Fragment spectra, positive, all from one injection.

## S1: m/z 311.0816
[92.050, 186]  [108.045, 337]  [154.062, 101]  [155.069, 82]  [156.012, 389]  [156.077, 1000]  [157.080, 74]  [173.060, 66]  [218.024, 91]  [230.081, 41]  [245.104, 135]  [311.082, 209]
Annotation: [M+H]+ of C12H14N4O4S, probably Sulfadimethoxine, COc1cc(NS(=O)(=O)c2ccc(N)cc2)nc(OC)n1. tR 3.8 min.
Chance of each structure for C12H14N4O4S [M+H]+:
Sulfadimethoxine, COc1cc(NS(=O)(=O)c2ccc(N)cc2)nc(OC)n1 (0.79)
sulphamoprine, COc1cc(OC)nc(NS(=O)(=O)c2ccc(N)cc2)n1 (0.09)
Sulfadoxine, COc1ncnc(NS(=O)(=O)c2ccc(N)cc2)c1OC (0.05)
not listed (0.07)
Peak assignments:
92.050 = C6H6N+ (piece *c1ccc(N)cc1)
108.045 = C6H6NO+
154.062 = C6H8N3O2+ (piece *Nc1cc(OC)nc(OC)n1)
156.012 = C6H6NO2S+ (piece *S(=O)(=O)c1ccc(N)cc1)
156.077 = C6H10N3O2+ (piece *Nc1cc(OC)nc(OC)n1)
218.024 = C6H8N3O4S+ (piece *S(=O)(=O)Nc1cc(OC)nc(OC)n1)
245.104 = C12H13N4O2+ (H2O2S lost)
311.082 = precursor

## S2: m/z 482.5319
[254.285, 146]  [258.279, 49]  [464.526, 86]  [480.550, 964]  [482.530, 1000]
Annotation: Reads as inorganic or metal-containing ion. tR 7.8 min.

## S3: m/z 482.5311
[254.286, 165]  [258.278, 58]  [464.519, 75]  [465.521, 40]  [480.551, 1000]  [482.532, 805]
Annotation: Reads as inorganic or metal-containing ion. tR 8.2 min.

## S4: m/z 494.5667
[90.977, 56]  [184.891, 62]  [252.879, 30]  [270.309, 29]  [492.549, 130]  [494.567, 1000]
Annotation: Tentative composition C34H72N+. tR 8.3 min.

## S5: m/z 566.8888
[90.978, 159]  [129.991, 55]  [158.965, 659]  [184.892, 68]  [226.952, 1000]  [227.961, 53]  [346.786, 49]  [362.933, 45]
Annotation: Reads as inorganic or metal-containing ion. tR 9.1 min.

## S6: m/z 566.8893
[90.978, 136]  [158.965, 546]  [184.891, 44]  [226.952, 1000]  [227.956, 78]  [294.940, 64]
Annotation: Reads as inorganic or metal-containing ion. tR 9.1 min.

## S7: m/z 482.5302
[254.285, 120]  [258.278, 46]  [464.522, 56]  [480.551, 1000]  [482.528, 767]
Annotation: Reads as inorganic or metal-containing ion. tR 9.3 min.

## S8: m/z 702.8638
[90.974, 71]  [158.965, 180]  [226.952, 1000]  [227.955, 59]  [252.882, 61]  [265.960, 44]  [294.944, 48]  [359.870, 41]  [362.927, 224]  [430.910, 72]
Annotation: Likely salt cluster ion: C7H14O21P2Na9+. tR 9.3 min.

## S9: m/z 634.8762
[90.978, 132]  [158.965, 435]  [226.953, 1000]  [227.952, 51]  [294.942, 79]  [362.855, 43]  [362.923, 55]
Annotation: Reads as inorganic or metal-containing ion. tR 9.4 min.

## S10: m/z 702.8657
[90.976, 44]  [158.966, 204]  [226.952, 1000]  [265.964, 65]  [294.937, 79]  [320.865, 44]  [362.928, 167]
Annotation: Likely salt cluster ion: C7H14O21P2Na9+. A better scan would help confirm this. tR 9.4 min.

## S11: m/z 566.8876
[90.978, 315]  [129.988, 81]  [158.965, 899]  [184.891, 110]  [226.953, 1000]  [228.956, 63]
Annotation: Reads as inorganic or metal-containing ion. tR 9.4 min.

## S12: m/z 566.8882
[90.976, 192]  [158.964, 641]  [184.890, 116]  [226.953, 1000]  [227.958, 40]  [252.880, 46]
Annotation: Reads as inorganic or metal-containing ion. tR 9.5 min.

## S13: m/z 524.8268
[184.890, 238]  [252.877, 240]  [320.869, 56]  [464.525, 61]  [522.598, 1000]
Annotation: Reads as inorganic or metal-containing ion. tR 9.7 min.

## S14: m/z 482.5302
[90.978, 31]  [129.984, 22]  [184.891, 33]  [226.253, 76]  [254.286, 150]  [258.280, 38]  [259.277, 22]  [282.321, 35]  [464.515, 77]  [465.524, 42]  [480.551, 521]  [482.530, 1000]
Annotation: Reads as inorganic or metal-containing ion. tR 9.8 min.

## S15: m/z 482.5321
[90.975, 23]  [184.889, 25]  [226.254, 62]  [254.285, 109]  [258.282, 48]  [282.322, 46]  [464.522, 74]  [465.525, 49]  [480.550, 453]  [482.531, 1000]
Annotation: Reads as inorganic or metal-containing ion. tR 9.8 min.

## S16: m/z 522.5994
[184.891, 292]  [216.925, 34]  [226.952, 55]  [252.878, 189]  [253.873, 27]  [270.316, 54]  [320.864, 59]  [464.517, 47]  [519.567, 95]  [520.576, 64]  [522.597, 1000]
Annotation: Reads as inorganic or metal-containing ion. tR 9.9 min.

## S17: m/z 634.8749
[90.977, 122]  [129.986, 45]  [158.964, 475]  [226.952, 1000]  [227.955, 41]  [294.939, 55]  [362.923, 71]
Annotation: Reads as inorganic or metal-containing ion. tR 9.9 min.

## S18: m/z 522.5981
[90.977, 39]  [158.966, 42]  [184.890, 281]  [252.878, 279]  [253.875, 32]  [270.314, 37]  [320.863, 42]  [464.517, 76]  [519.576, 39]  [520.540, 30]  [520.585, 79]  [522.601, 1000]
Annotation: Reads as inorganic or metal-containing ion. tR 9.9 min.

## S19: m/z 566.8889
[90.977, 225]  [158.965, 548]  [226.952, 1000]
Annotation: Reads as inorganic or metal-containing ion. tR 10.0 min.

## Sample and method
The study covers: Mus musculus, Trypanosoma cruzi
Instrument: impact
Method: LC-MS C18 positive ESI, maXis Impact
Accession: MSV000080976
